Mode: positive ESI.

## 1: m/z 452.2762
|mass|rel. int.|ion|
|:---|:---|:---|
|87.9609|114||
|111.0821|108||
|134.9258|106||
|135.1185|213||
|153.1263|112|C10H17O+|
|155.0105|327||
|158.1064|124||
|161.1338|127||
|182.9297|160||
|184.0737|120||
|216.0682|108||
|217.0171|110||
|227.0938|125||
|237.2179|171|C16H29O+|
|256.0872|105||
|256.9287|114||
|280.2608|487|C18H34NO+|
|297.8876|110||
|305.0055|108||
|308.2465|108||
|311.2549|1000|C19H35O3+|
|312.2592|506||
|312.2990|114||
|313.2000|125||
|313.2607|160||
|321.9457|108||
|323.2298|213||
|330.8951|143||
|351.8520|106||
|353.9532|122||
|365.1571|114||
|422.0761|116||
|430.8712|124||
|433.2668|108||
|434.2906|108||
|438.8895|122||
Annotation: Tentative composition C21H43NO7P+. Class: Glycerophospholipids. (p = 0.62). Eluted at 8.2 min.

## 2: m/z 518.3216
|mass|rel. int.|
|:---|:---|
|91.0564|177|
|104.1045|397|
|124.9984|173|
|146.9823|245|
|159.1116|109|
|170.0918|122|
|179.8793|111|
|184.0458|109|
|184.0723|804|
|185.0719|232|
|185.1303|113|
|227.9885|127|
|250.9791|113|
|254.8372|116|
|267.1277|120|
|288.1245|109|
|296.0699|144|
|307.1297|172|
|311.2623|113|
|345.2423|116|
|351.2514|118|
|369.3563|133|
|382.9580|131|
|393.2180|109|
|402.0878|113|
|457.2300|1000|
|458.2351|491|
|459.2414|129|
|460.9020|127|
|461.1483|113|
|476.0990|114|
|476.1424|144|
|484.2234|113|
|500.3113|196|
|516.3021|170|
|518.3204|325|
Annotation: Tentative composition C26H49NO7P+. Much of the strong signal is not assigned to this ion. Eluted at 8.2 min.

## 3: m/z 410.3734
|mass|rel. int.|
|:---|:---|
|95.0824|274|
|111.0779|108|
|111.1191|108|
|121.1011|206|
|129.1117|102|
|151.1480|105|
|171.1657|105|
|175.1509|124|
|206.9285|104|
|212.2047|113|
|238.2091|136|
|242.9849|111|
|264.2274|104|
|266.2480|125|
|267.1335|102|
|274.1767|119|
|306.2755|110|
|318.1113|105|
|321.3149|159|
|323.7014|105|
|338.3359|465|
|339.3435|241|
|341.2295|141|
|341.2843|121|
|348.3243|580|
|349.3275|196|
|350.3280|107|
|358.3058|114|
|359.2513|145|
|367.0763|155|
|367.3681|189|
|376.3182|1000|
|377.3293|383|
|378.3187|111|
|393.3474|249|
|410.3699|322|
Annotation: Neutral losses: NH3 to 393.3474, HNCO to 367.3681. Fragments with one fitting formula: 151.1480 C11H19+, 121.1011 C9H13+. Eluted at 8.2 min.

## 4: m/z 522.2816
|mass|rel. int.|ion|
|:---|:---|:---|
|95.0852|116|C7H11+|
|98.9839|173|H4O4P+|
|105.0685|88|C8H9+|
|110.1068|70||
|121.0501|83|C4H9O4+|
|125.0013|69||
|147.1109|73||
|149.8927|70||
|150.1292|76||
|161.1308|72|C12H17+|
|163.1459|84|C12H19+|
|165.1219|80||
|177.1273|80|C12H17O+|
|184.0712|417|C5H15NO4P+|
|185.0722|92||
|189.1540|75||
|204.0001|134||
|216.9853|116||
|256.1064|79||
|284.0179|69||
|311.8982|70||
|322.9142|74||
|335.1552|74||
|337.2735|1000|C21H37O3+|
|337.3814|81||
|338.2770|222||
|354.0431|80||
|371.3977|81||
|397.0236|84||
|407.7946|70||
|415.1743|89||
|430.1528|97||
|436.9695|73||
|447.6719|75||
|474.1988|76||
|506.3229|78||
Annotation: Tentatively the lipid LPS 18:2 (C24H44NO9P, [M+H]+). (p = 0.57). Eluted at 8.3 min.

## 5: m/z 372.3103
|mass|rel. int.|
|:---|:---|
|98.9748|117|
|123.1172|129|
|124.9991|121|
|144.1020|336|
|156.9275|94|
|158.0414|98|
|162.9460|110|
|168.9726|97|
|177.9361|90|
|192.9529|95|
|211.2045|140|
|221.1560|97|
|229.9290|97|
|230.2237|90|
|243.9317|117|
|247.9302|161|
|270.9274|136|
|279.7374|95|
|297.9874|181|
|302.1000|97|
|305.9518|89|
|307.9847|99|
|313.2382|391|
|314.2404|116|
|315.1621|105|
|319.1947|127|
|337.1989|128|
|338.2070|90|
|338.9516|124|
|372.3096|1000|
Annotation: Tentative composition C21H42NO4+. Eluted at 8.4 min.

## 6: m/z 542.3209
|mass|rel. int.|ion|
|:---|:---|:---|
|95.0864|31||
|104.1071|41|C5H14NO+|
|105.0684|28||
|109.0979|29||
|119.0838|37||
|121.0990|21||
|123.1159|24||
|124.9986|28||
|146.9816|1000|C2H5NaO4P+|
|147.1164|46|C11H15+|
|147.9856|44||
|161.1301|27||
|162.1351|20||
|163.1496|26||
|164.9921|28||
|184.0723|135||
|240.0993|28||
|337.2041|28||
|337.2722|671||
|338.2759|193||
|339.2822|24||
|359.2552|85||
|360.2552|24||
|440.2040|21||
|483.2450|632|C23H41NaO7P+|
|484.2500|191||
|485.2497|26||
|542.3181|263|C26H50NNaO7P+ (precursor)|
Annotation: Ion C26H50NNaO7P+, likely [M+Na]+ of C26H50NO7P; structure open. Class: Glycerophospholipids. (p = 0.98). Eluted at 8.4 min.

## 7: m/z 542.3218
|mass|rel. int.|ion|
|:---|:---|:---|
|104.1068|384|C5H14NO+|
|105.1085|28||
|124.9982|26||
|146.9813|203|C2H5NaO4P+|
|184.0735|605||
|185.0762|28||
|258.1093|26||
|337.2728|157||
|338.2781|39||
|439.2220|27||
|473.2082|23||
|483.2477|1000|C23H41NaO7P+|
|484.2485|291||
|485.2556|62||
|502.3286|24||
|503.1834|33||
|526.3234|22||
|542.3194|180||
Annotation: Ion C26H50NNaO7P+, likely [M+Na]+ of C26H50NO7P; structure open. Class: Glycerophospholipids. (p = 0.97). Eluted at 8.5 min.

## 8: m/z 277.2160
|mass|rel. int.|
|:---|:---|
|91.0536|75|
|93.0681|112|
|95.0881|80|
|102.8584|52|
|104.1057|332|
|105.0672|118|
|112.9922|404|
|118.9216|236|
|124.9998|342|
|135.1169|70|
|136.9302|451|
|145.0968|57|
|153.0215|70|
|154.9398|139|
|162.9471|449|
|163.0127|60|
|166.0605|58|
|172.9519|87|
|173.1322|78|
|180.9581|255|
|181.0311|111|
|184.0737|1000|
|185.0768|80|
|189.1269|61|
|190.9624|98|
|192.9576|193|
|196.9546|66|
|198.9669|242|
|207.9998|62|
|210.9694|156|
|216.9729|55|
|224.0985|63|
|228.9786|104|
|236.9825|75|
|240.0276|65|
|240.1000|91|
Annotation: Fragments with one fitting formula: 135.1169 C10H15+. Eluted at 8.5 min.

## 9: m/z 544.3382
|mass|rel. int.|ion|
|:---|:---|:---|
|104.1067|232|C5H14NO+|
|124.9999|47|C2H6O4P+|
|146.9813|61||
|166.0607|20||
|184.0734|1000||
|185.0773|57||
|337.2742|36||
|483.2461|171||
|484.2500|66||
|526.3269|30||
|527.3290|23||
|542.3229|32||
|544.3369|134|C28H51NO7P+ (precursor)|
Annotation: Probably LPC 20:4, C28H50NO7P, as [M+H]+. (p = 0.87). Eluted at 8.5 min.

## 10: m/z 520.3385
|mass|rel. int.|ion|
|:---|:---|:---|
|104.1065|260|C5H14NO+|
|109.1000|25||
|124.9996|78|C2H6O4P+|
|146.9814|159||
|166.0642|26||
|184.0731|1000||
|185.0759|64||
|258.1116|33||
|313.2729|126|C19H37O3+|
|314.2731|24||
|337.2732|53|C21H37O3+|
|459.2473|79||
|460.2479|22||
|502.3259|91|C26H49NO6P+|
|518.3207|37||
|520.3380|188|C26H51NO7P+ (precursor)|
Annotation: Tentatively the lipid LPC 18:2 (C26H50NO7P, [M+H]+). (p = 0.54). Eluted at 8.6 min.

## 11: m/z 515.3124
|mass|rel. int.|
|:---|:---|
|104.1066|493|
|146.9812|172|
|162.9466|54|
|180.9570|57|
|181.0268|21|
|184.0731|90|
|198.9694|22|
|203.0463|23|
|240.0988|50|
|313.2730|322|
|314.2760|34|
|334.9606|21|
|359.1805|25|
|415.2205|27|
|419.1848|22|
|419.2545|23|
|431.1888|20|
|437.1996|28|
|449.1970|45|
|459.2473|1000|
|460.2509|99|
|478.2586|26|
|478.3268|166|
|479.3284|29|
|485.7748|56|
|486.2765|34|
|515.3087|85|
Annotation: Neutral losses: C4H8 to 459.2473. Fragments with one fitting formula: 104.1066 C5H14NO+. Eluted at 8.7 min.

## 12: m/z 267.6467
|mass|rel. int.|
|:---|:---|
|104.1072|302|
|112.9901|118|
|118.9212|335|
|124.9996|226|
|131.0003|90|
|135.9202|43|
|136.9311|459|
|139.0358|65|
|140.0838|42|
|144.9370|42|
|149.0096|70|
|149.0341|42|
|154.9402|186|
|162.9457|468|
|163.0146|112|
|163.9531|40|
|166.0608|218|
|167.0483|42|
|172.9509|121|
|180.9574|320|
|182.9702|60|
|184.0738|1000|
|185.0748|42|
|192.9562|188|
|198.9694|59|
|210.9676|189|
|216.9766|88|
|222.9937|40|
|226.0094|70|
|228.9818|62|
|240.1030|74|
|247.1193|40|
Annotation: Likely inorganic or metal-containing ion. This scan alone may not settle the call. (p = 0.67). Eluted at 8.7 min.

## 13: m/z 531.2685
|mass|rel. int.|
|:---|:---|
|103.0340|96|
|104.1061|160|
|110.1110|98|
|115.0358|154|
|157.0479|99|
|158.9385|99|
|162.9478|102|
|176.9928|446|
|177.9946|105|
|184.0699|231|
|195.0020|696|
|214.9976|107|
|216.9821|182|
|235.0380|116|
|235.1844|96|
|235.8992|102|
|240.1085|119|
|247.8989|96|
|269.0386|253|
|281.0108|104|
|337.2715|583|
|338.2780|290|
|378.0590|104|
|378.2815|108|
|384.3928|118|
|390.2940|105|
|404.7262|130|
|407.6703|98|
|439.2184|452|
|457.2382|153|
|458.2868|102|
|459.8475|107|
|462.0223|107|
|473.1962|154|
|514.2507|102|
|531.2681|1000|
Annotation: Fragments with one fitting formula: 104.1061 C5H14NO+. Eluted at 8.8 min.

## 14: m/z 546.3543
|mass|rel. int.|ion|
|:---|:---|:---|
|97.1213|34||
|104.1056|250|C5H14NO+|
|105.0690|32||
|105.1072|63||
|107.0851|37||
|109.1023|53|C8H13+|
|124.9999|71|C2H6O4P+|
|135.1140|48||
|146.9812|179||
|154.9393|33||
|184.0734|1000||
|185.0739|65||
|192.9539|34||
|210.9646|40||
|258.1072|42|C8H21NO6P+|
|284.0717|33||
|314.9001|33||
|319.1980|85||
|334.0779|33||
|337.1984|34||
|339.2906|200|C21H39O3+|
|340.2919|55||
|355.8806|32||
|361.0203|33||
|399.0687|33||
|399.1590|69||
|455.1880|91||
|456.1896|69||
|473.1954|512||
|474.2004|56||
|485.2674|115||
|486.2720|69||
|494.7070|33||
|528.3517|66||
|544.3300|47||
|546.3506|140|C28H53NO7P+ (precursor)|
Annotation: Ion C28H53NO7P+, likely [M+H]+ of C28H52NO7P; structure open. Class: Glycerophospholipids. (p = 0.81). Eluted at 8.8 min.

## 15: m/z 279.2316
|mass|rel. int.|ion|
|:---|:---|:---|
|91.0526|101|C7H7+|
|93.0697|146|C7H9+|
|95.0852|843|C7H11+|
|105.0684|246|C8H9+|
|107.0853|267|C8H11+|
|109.1002|325|C8H13+|
|112.9902|94||
|117.0699|93|C9H9+|
|118.9191|227||
|119.0847|157|C9H11+|
|121.1008|373|C9H13+|
|123.0849|189||
|123.1162|159|C9H15+|
|131.0847|221|C10H11+|
|133.0999|183|C10H13+|
|135.1162|428|C10H15+|
|136.9311|1000||
|137.0967|94|C9H13O+|
|145.1011|143|C11H13+|
|147.1166|141|C11H15+|
|149.1306|215|C11H17+|
|154.9426|280||
|159.1161|233||
|161.1318|91|C12H17+|
|163.1459|111|C12H19+|
|172.9522|215||
|173.1304|300||
|175.9531|96||
|177.1265|153|C12H17O+|
|184.0723|158||
|192.9581|499||
|195.0779|101||
|209.1544|143|C13H21O2+|
|210.9682|305||
|212.9456|124||
|279.2324|104|C18H31O2+ (precursor)|
Annotation: Composition C18H31O2+; not identified further. (p = 0.90). Eluted at 8.9 min.

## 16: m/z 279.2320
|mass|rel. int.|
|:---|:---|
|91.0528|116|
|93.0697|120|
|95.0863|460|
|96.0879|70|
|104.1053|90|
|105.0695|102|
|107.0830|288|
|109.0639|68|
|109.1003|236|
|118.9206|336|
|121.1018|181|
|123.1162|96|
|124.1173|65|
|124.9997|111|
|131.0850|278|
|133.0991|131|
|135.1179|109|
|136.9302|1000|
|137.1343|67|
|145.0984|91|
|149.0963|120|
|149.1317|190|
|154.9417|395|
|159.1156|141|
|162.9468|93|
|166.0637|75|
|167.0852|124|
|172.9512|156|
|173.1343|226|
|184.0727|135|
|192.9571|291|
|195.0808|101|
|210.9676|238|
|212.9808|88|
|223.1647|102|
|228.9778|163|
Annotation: Composition C18H31O2+; not identified further. Much of the strong signal is not assigned to this ion. Eluted at 8.9 min.

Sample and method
Species: Mus musculus
Acquired on: maXis
Preparation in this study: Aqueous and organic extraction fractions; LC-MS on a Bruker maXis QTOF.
This injection: extract: aqueous
Title: Mouse dataset
